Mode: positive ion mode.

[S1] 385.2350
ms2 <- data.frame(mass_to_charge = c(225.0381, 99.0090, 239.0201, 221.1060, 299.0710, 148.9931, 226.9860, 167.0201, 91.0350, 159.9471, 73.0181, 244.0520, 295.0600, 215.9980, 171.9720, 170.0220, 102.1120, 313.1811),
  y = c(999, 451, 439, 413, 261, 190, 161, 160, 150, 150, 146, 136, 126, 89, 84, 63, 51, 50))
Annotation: Composition C22H34NaO4+; not identified further. This ion alone may not settle the call. Some main peaks are unassigned, so the spectrum may be mixed. Observed at 4.0 min.

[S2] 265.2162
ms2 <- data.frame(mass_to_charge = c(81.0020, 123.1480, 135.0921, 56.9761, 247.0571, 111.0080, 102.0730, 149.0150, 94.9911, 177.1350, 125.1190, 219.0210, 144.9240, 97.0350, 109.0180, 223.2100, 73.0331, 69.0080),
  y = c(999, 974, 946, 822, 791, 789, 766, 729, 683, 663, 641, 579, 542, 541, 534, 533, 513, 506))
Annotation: Unknown. Observed at 4.0 min.

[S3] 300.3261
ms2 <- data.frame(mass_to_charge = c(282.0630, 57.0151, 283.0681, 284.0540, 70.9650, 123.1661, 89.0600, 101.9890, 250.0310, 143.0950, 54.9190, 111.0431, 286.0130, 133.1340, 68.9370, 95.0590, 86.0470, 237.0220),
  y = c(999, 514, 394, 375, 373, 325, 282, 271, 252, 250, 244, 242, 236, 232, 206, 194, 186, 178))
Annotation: No confident match or formula. Observed at 4.0 min.

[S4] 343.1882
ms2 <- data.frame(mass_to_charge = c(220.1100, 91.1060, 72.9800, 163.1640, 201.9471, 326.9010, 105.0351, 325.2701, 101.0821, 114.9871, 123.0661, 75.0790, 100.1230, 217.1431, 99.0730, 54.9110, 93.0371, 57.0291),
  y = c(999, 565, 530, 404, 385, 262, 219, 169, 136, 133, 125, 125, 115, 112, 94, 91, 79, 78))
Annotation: Not annotated. Observed at 4.0 min.

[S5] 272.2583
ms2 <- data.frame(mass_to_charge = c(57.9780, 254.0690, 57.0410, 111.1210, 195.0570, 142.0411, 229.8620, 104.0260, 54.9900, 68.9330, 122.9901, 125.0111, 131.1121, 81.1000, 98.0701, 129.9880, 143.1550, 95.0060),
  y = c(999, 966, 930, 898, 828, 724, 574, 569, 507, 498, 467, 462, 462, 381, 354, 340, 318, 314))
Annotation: Ion formula probably C16H34NO2+. Some main peaks are unassigned, so the spectrum may be mixed. Observed at 4.0 min.

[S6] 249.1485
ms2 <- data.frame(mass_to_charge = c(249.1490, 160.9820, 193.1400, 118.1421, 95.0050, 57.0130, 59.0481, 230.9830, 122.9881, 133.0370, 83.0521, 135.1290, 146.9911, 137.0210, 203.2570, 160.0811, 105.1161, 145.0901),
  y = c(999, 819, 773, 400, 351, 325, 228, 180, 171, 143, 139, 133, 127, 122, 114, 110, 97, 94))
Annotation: Unknown. Observed at 4.0 min.

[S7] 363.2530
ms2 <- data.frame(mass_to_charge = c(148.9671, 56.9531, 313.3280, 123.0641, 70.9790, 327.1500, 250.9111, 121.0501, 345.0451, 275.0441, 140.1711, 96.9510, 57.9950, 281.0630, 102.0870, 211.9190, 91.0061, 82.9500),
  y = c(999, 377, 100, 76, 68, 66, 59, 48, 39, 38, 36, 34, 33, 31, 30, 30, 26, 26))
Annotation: Ion formula probably C22H35O4+. Some main peaks are unassigned, so the spectrum may be mixed. Observed at 4.0 min.

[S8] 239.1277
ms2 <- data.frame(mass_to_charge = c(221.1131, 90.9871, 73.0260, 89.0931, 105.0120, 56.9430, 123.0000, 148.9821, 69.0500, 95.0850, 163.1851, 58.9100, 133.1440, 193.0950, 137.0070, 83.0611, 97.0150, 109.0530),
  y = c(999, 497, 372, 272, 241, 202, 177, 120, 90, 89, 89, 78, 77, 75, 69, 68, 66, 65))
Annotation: Unassigned. Observed at 4.0 min.

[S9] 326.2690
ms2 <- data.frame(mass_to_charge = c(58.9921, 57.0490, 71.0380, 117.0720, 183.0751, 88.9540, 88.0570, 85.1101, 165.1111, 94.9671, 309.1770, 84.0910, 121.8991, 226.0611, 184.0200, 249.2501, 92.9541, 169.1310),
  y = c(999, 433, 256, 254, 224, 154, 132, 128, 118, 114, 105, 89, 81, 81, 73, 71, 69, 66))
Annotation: Ion formula probably C19H36NO3+. A better scan would help confirm this. Some main peaks are unassigned, so the spectrum may be mixed. Observed at 4.0 min.

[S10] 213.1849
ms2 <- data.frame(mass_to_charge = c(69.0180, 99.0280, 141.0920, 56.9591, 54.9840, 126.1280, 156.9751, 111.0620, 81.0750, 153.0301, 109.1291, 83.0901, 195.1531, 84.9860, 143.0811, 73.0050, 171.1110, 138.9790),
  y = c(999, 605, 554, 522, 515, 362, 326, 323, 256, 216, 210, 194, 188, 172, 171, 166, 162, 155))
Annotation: Ion formula probably C13H25O2+. Some main peaks are unassigned, so the spectrum may be mixed. Observed at 4.0 min.

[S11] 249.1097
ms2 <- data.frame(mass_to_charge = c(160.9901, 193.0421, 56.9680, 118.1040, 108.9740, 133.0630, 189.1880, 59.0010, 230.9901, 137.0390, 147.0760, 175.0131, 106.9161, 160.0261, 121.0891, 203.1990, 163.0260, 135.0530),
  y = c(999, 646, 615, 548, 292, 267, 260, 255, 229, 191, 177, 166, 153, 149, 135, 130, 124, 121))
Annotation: Ion formula probably C12H18NaO4+. Some main peaks are unassigned, so the spectrum may be mixed. Observed at 4.0 min.

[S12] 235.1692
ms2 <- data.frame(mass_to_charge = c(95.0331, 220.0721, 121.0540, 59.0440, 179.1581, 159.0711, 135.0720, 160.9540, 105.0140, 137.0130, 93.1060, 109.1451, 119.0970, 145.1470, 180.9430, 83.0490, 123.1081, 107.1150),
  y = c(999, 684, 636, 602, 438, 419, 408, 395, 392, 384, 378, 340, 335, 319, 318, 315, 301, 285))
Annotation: Ion formula probably C15H23O2+. Some main peaks are unassigned, so the spectrum may be mixed. Observed at 4.0 min.

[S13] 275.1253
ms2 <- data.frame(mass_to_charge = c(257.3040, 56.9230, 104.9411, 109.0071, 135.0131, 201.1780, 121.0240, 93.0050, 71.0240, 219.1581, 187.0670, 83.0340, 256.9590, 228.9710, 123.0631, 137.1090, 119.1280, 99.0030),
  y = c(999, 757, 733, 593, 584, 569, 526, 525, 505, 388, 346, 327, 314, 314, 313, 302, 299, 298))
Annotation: No confident match or formula. Observed at 4.0 min.

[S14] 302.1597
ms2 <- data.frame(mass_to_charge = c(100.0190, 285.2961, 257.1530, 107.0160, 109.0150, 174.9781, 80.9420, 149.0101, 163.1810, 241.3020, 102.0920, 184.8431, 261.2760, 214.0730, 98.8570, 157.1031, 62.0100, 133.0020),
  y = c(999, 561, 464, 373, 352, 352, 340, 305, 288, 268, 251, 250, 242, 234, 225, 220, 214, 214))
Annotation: Composition C14H24NO6+; not identified further. A better scan would help confirm this. Some main peaks are unassigned, so the spectrum may be mixed. Observed at 4.0 min.

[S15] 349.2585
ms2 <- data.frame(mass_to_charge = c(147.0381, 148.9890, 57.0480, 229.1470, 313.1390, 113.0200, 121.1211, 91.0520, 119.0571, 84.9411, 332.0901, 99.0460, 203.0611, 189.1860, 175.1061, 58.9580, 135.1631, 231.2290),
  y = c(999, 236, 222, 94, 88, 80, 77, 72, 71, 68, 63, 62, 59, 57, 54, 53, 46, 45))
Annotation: Ion formula probably C18H37O6+. A better scan would help confirm this. Some main peaks are unassigned, so the spectrum may be mixed. Observed at 4.0 min.

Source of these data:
Species: Homo sapiens
Mass spectrometer: Orbitrap Eclipse
Sample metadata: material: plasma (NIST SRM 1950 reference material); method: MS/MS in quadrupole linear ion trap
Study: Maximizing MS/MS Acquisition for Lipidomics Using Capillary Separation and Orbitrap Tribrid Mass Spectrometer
Tags: lipidomics, nanoLC, tribrid instrument
